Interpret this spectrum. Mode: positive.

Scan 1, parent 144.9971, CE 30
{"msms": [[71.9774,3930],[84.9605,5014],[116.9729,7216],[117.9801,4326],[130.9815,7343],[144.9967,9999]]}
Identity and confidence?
Reads as inorganic or metal-containing ion. Confidence 0.80. Retention 47 s.

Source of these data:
Organism or sample type: Homo sapiens
Instrument: Agilent 6545 QTOF
Preparation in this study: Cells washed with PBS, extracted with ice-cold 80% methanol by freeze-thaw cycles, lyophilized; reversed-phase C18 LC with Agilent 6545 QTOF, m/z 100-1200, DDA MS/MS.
Sample: strain: MDA-MB-231; genotype: control (empty vector); material: breast cancer cells; extract: 80% methanol; chromatography: Reversed phase; Agilent InfityLab Poroshell 120 SB-C18 (100 x 2.1mm, 2.7um)
Title: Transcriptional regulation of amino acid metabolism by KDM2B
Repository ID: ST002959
